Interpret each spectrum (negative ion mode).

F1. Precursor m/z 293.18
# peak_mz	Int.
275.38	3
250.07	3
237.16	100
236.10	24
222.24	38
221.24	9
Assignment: Tentative composition C17H25O4-. This scan alone may not settle the call. RT 74.4 min. Energy setting: 35.

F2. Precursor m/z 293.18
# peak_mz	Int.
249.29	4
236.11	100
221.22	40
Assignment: Tentative composition C17H25O4-. This scan alone may not settle the call. (p = 0.88). RT 74.8 min. Energy setting: 35.

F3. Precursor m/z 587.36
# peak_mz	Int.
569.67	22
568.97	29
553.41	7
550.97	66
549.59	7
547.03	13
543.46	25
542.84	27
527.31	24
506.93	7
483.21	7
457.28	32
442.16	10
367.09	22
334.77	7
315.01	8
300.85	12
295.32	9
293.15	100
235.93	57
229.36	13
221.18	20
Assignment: Tentative composition C34H51O8-. This scan alone may not settle the call. RT 74.2 min. Energy setting: 35.

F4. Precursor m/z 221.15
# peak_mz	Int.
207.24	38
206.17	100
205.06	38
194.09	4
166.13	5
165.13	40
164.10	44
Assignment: Tentative composition C14H21O2-. This scan alone may not settle the call. RT 74.2 min. Energy setting: 35.

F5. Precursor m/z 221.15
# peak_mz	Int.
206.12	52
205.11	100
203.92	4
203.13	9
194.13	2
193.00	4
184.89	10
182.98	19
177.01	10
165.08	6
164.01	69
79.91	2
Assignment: Tentative composition C14H21O2-. This scan alone may not settle the call. RT 74.5 min. Energy setting: 35.

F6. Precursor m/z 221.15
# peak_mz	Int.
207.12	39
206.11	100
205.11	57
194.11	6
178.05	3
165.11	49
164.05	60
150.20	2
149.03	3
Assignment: Tentative composition C14H21O2-. This scan alone may not settle the call. RT 74.2 min. Energy setting: 35.

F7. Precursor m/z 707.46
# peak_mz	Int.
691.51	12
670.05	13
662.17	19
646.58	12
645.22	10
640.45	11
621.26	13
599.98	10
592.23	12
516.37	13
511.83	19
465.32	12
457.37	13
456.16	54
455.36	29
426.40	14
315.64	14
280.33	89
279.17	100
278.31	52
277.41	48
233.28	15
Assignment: Tentative composition C40H68O8P-. The call may need more than this one scan. RT 75.0 min. Energy setting: 35.

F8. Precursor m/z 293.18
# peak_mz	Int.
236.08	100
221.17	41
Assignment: Composition C17H25O4-; not identified further. This scan alone may not settle the call. RT 74.4 min. Energy setting: 35.

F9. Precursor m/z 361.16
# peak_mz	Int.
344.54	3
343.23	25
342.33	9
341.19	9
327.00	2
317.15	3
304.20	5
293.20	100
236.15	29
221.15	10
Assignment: Composition C18H26NaO6-; not identified further. Another ion of the same compound would help confirm this. RT 74.3 min. Energy setting: 35.

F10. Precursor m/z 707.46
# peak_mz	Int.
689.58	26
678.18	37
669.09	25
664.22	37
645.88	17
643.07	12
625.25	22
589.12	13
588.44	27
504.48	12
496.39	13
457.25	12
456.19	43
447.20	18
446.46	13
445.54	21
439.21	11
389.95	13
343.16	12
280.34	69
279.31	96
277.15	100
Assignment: Tentative composition C40H68O8P-. The call may need more than this one scan. RT 75.0 min. Energy setting: 35.

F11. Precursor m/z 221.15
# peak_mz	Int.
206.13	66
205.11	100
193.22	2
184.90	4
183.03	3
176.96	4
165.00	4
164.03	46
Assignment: Tentative composition C14H21O2-. This scan alone may not settle the call. RT 74.4 min. Energy setting: 35.

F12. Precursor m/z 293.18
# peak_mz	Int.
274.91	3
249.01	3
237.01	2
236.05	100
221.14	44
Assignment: Tentative composition C17H25O4-. This scan alone may not settle the call. RT 74.9 min. Energy setting: 35.

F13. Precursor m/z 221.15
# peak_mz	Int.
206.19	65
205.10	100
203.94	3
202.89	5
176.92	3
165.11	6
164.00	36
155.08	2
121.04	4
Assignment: Tentative composition C14H21O2-. This scan alone may not settle the call. RT 74.5 min. Energy setting: 35.

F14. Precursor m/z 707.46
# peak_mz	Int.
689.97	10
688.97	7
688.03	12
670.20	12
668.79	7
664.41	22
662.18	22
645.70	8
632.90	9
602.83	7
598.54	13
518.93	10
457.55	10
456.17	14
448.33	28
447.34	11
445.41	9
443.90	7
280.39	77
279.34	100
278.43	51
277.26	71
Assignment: Tentative composition C40H68O8P-. The call may need more than this one scan. RT 74.7 min. Energy setting: 35.

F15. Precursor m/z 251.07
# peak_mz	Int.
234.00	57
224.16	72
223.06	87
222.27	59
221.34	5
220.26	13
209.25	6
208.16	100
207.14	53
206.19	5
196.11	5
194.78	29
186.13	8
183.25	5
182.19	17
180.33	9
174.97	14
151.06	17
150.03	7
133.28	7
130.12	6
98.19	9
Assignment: Tentative composition C16H11O3-. This scan alone may not settle the call. RT 75.0 min. Energy setting: 35.

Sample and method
Mass spectrometer: LTQ-FT (Thermo Fisher Scientific)
Sample metadata: a blank or control run
Data set: LC-MS analysis of parsley
